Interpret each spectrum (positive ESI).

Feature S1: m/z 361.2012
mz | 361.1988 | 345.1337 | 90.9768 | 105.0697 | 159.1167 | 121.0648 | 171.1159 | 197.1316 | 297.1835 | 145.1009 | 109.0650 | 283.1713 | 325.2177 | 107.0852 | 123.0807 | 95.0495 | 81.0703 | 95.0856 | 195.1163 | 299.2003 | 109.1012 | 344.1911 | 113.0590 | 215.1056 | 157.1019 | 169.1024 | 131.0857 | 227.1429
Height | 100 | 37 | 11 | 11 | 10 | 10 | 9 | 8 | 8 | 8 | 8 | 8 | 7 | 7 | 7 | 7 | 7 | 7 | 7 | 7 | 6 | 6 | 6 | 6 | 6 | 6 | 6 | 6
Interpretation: By mass alone: 159.1167 C12H15+, 157.1019 C12H13+, 145.1009 C11H13+, 131.0857 C10H11+, 109.1012 C8H13+, 109.0650 C7H9O+, 107.0852 C8H11+, 105.0697 C8H9+, 95.0856 C7H11+, 95.0495 C6H7O+, 81.0703 C6H9+. Formula: undetermined. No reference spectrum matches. Elutes at 9.3 min.

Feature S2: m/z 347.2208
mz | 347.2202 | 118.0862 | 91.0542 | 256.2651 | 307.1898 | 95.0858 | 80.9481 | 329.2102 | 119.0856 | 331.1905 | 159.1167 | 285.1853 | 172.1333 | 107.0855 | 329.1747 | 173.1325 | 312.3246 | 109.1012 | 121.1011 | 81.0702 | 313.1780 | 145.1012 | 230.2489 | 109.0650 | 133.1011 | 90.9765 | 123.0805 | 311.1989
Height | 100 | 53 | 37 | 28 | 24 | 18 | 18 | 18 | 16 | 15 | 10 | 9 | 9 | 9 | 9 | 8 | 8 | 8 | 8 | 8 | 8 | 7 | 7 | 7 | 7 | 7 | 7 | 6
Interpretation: By mass alone: 173.1325 C13H17+, 159.1167 C12H15+, 145.1012 C11H13+, 133.1011 C10H13+, 121.1011 C9H13+, 119.0856 C9H11+, 118.0862 C5H12NO2+, 109.1012 C8H13+, 107.0855 C8H11+, 95.0858 C7H11+, 91.0542 C7H7+, 81.0702 C6H9+. Formula: undetermined. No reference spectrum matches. Elutes at 9.3 min.

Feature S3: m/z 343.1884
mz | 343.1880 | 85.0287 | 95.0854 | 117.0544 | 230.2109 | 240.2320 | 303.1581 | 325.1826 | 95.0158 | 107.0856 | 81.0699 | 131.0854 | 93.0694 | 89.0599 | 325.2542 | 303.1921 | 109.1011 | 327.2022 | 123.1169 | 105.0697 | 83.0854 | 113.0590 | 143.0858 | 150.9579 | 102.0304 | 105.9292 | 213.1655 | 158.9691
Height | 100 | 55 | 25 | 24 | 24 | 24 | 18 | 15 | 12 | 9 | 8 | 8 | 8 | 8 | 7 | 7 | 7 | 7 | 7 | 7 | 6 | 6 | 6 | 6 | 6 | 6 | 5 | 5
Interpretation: By mass alone: 143.0858 C11H11+, 131.0854 C10H11+, 123.1169 C9H15+, 117.0544 C5H9O3+, 109.1011 C8H13+, 107.0856 C8H11+, 105.0697 C8H9+, 95.0854 C7H11+, 93.0694 C7H9+, 89.0599 C4H9O2+, 85.0287 C4H5O2+, 83.0854 C6H11+, 81.0699 C6H9+. Formula: undetermined. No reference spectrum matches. Elutes at 9.3 min.

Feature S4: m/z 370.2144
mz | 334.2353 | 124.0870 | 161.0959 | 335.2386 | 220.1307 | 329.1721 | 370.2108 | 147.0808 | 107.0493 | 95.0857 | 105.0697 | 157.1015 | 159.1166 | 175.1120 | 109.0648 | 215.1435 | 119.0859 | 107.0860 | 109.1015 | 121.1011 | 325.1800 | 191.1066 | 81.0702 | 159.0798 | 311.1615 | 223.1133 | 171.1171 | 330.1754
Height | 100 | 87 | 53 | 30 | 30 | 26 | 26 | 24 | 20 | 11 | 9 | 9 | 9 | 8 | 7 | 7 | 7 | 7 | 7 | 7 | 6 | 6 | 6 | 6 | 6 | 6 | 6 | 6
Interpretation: By mass alone: 171.1171 C13H15+, 159.1166 C12H15+, 157.1015 C12H13+, 121.1011 C9H13+, 119.0859 C9H11+, 109.1015 C8H13+, 107.0860 C8H11+, 105.0697 C8H9+, 95.0857 C7H11+, 81.0702 C6H9+. Formula: undetermined. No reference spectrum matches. Elutes at 9.3 min.

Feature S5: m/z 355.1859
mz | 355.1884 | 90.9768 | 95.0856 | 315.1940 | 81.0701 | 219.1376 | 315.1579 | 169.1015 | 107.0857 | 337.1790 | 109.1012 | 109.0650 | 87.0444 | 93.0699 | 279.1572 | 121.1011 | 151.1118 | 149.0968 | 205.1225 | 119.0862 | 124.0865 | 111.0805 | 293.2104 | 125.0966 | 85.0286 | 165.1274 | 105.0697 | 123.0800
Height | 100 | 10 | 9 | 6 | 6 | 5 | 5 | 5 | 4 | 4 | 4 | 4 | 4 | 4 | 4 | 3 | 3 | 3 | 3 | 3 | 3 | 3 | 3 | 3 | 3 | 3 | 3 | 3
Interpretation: By mass alone: 169.1015 C13H13+, 149.0968 C10H13O+, 125.0966 C8H13O+, 124.0865 C6H10N3+, 121.1011 C9H13+, 119.0862 C9H11+, 109.1012 C8H13+, 107.0857 C8H11+, 105.0697 C8H9+, 95.0856 C7H11+, 93.0699 C7H9+, 87.0444 C4H7O2+, 85.0286 C4H5O2+, 81.0701 C6H9+. Formula: undetermined. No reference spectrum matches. Elutes at 9.3 min.

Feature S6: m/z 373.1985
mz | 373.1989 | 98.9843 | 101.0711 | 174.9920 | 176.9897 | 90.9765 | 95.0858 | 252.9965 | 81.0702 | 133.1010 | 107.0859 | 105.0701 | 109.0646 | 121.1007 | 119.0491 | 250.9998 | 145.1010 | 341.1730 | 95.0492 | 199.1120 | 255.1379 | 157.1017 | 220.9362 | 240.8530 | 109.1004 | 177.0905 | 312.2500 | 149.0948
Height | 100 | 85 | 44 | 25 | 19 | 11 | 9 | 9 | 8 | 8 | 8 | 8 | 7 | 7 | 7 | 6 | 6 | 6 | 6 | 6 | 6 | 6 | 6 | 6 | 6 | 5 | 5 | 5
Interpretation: By mass alone: 157.1017 C12H13+, 145.1010 C11H13+, 133.1010 C10H13+, 121.1007 C9H13+, 109.1004 C8H13+, 107.0859 C8H11+, 105.0701 C8H9+, 101.0711 C4H9N2O+, 95.0858 C7H11+, 81.0702 C6H9+. Formula: undetermined. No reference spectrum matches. Elutes at 9.3 min.

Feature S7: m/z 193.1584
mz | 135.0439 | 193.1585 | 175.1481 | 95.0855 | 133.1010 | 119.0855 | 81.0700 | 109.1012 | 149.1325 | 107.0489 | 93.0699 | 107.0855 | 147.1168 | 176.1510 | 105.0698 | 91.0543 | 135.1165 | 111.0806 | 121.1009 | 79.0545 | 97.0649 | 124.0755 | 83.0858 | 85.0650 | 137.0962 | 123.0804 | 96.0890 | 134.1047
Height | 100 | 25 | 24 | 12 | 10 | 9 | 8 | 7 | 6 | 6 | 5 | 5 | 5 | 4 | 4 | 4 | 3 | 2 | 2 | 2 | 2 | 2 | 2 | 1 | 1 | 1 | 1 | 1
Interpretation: By mass alone: 149.1325 C11H17+, 133.1010 C10H13+, 119.0855 C9H11+, 109.1012 C8H13+, 95.0855 C7H11+, 93.0699 C7H9+, 81.0700 C6H9+. Formula: undetermined. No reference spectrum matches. Elutes at 9.4 min.

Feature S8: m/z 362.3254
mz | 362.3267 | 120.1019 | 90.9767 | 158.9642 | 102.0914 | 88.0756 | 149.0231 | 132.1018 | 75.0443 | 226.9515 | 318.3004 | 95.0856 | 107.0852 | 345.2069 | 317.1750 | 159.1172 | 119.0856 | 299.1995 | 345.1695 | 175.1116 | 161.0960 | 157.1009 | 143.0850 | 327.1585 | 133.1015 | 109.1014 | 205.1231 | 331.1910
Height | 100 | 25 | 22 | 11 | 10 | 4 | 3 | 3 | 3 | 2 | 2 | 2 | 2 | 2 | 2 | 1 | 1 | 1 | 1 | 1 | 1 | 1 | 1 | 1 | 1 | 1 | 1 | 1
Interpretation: By mass alone: 120.1019 C5H14NO2+, 107.0852 C8H11+, 95.0856 C7H11+, 88.0756 C4H10NO+, 75.0443 C3H7O2+. Formula: undetermined. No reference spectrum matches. Elutes at 9.4 min.

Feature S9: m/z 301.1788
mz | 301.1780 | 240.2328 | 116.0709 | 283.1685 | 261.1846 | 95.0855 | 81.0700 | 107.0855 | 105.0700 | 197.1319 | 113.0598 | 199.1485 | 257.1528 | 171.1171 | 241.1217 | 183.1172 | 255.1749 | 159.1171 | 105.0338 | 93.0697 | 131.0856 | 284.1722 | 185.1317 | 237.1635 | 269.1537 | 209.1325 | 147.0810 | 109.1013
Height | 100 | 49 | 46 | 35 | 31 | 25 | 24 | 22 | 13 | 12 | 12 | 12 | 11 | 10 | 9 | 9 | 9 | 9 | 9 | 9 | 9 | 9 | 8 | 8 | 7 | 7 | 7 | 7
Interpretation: By mass alone: 171.1171 C13H15+, 159.1171 C12H15+, 131.0856 C10H11+, 109.1013 C8H13+, 107.0855 C8H11+, 105.0700 C8H9+, 95.0855 C7H11+, 93.0697 C7H9+, 81.0700 C6H9+. Formula: undetermined. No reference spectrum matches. Elutes at 9.5 min.

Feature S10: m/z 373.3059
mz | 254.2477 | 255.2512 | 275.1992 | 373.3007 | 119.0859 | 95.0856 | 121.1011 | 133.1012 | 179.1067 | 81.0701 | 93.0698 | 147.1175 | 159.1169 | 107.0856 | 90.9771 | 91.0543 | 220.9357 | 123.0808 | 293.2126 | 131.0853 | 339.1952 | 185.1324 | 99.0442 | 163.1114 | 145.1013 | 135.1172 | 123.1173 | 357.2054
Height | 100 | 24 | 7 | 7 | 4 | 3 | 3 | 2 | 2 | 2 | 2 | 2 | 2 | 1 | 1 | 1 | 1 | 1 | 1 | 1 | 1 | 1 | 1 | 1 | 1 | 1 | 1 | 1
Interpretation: Formula: undetermined. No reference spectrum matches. Elutes at 9.5 min.

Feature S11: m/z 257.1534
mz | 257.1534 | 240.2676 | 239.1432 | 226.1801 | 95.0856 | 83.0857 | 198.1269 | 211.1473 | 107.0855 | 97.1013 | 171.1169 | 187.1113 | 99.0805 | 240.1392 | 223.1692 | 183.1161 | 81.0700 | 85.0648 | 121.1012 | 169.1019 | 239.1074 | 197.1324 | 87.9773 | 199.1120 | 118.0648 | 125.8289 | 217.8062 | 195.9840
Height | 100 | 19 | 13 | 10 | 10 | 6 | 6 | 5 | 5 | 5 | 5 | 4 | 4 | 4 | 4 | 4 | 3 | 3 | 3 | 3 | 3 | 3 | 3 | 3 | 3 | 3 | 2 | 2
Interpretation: By mass alone: 171.1169 C13H15+, 169.1019 C13H13+, 121.1012 C9H13+, 107.0855 C8H11+, 97.1013 C7H13+, 95.0856 C7H11+, 83.0857 C6H11+, 81.0700 C6H9+. Formula: undetermined. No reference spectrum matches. Elutes at 9.5 min.

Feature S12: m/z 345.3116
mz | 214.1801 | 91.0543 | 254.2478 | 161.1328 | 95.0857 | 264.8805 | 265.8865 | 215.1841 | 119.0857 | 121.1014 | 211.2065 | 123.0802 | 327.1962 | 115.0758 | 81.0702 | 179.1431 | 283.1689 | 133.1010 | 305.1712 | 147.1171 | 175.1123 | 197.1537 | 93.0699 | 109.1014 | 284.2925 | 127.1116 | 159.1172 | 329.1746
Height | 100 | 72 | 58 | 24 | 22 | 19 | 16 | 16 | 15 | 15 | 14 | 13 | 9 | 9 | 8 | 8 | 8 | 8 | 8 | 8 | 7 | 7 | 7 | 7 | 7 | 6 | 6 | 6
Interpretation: By mass alone: 133.1010 C10H13+, 121.1014 C9H13+, 119.0857 C9H11+, 115.0758 C6H11O2+, 109.1014 C8H13+, 95.0857 C7H11+, 93.0699 C7H9+, 91.0543 C7H7+, 81.0702 C6H9+. Formula: undetermined. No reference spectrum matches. Elutes at 9.6 min.

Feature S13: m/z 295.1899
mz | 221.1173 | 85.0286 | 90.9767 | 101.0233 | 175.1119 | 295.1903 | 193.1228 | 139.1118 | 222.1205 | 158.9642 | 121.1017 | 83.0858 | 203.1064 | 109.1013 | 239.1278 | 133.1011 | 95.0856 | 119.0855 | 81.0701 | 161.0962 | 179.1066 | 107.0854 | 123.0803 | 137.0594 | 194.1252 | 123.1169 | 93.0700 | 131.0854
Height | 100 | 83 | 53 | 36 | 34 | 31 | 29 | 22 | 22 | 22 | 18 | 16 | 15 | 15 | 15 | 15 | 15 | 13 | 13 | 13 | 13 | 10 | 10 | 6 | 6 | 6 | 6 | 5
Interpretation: By mass alone: 133.1011 C10H13+, 131.0854 C10H11+, 123.1169 C9H15+, 121.1017 C9H13+, 119.0855 C9H11+, 109.1013 C8H13+, 107.0854 C8H11+, 101.0233 C4H5O3+, 95.0856 C7H11+, 93.0700 C7H9+, 85.0286 C4H5O2+, 83.0858 C6H11+, 81.0701 C6H9+. Formula: undetermined. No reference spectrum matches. Elutes at 9.6 min.

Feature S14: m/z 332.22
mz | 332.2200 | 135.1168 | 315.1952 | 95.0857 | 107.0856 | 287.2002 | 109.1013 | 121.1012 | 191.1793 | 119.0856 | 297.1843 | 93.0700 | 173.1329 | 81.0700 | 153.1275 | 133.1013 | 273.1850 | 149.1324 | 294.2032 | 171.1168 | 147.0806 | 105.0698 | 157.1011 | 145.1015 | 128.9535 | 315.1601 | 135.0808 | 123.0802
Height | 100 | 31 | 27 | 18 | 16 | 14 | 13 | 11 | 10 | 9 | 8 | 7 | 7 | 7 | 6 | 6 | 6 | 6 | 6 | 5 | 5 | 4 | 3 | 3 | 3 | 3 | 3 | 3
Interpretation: By mass alone: 171.1168 C13H15+, 157.1011 C12H13+, 149.1324 C11H17+, 135.1168 C10H15+, 135.0808 C9H11O+, 133.1013 C10H13+, 121.1012 C9H13+, 119.0856 C9H11+, 109.1013 C8H13+, 107.0856 C8H11+, 105.0698 C8H9+, 95.0857 C7H11+, 93.0700 C7H9+, 81.0700 C6H9+. Formula: undetermined. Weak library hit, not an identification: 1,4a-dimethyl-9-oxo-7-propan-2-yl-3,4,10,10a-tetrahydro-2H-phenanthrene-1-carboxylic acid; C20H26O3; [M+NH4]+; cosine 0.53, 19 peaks. Elutes at 9.6 min.

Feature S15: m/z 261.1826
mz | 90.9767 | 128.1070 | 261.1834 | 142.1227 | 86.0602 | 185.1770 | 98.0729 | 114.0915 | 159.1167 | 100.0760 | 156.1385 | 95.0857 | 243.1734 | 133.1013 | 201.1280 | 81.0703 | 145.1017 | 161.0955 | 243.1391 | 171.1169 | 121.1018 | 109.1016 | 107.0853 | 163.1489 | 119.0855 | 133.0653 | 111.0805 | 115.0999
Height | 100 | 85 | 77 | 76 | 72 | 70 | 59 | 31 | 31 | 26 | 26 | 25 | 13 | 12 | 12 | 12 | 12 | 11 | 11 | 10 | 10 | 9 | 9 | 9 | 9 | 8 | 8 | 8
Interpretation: By mass alone: 163.1489 C12H19+, 121.1018 C9H13+, 109.1016 C8H13+, 107.0853 C8H11+, 100.0760 C5H10NO+, 95.0857 C7H11+, 86.0602 C4H8NO+, 81.0703 C6H9+. Formula: undetermined. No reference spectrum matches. Elutes at 9.6 min.

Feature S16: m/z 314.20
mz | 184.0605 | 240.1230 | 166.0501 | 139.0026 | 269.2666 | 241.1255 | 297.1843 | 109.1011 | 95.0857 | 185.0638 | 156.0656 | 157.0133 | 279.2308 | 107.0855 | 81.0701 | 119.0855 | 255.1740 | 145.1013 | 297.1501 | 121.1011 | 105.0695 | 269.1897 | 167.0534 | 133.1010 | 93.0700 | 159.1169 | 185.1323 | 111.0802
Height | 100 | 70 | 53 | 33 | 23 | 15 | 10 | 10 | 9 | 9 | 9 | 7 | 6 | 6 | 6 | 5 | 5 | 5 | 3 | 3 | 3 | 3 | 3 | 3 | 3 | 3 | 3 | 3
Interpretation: By mass alone: 119.0855 C9H11+, 109.1011 C8H13+, 107.0855 C8H11+, 95.0857 C7H11+, 81.0701 C6H9+. Formula: undetermined. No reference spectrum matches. Elutes at 9.7 min.

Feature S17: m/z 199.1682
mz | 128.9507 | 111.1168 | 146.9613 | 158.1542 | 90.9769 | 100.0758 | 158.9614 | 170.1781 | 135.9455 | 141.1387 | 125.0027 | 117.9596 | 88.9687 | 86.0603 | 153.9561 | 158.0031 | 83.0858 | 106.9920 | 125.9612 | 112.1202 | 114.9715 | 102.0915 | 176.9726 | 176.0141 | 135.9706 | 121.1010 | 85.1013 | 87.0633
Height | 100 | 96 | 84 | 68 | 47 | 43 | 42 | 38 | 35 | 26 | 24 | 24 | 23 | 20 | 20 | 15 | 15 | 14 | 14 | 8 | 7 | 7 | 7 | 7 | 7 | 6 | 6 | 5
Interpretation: By mass alone: 158.1542 C9H20NO+, 141.1387 C8H17N2+, 111.1168 C8H15+, 85.1013 C6H13+, 83.0858 C6H11+. Formula: undetermined. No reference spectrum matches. Elutes at 9.7 min.

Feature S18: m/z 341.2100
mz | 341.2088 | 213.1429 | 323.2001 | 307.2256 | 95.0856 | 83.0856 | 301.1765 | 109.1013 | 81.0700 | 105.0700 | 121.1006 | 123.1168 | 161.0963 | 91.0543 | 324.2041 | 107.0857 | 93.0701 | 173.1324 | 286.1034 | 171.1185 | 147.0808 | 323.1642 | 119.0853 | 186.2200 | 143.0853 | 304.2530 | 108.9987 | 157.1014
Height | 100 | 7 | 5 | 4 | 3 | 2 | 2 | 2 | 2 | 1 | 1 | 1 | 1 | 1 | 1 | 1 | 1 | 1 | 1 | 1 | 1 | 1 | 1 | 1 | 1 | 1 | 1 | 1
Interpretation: By mass alone: 173.1324 C13H17+, 157.1014 C12H13+, 143.0853 C11H11+, 123.1168 C9H15+, 121.1006 C9H13+, 119.0853 C9H11+, 109.1013 C8H13+, 107.0857 C8H11+, 105.0700 C8H9+, 95.0856 C7H11+, 93.0701 C7H9+, 91.0543 C7H7+, 83.0856 C6H11+, 81.0700 C6H9+. Formula: undetermined. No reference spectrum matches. Elutes at 9.7 min.

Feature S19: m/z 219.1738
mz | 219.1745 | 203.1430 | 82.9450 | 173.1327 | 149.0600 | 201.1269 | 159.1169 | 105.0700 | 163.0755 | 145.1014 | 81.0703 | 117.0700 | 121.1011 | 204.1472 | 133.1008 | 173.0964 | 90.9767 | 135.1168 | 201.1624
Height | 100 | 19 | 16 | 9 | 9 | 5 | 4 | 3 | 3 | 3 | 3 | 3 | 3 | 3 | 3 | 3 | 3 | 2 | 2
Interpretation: By mass alone: 173.1327 C13H17+, 159.1169 C12H15+, 145.1014 C11H13+, 135.1168 C10H15+, 133.1008 C10H13+, 121.1011 C9H13+, 117.0700 C9H9+, 105.0700 C8H9+, 81.0703 C6H9+. Formula: undetermined. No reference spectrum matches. Elutes at 9.8 min.

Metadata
Source given for the study: environmental samples
Acquired on: Q Exactive
Preparation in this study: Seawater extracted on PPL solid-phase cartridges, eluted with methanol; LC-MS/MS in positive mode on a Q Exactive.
Method: positive mode
Extract: PPL solid-phase extraction
Material: seawater dissolved organic matter
Dataset: Marine DOM Hawaii K-Bay Survey
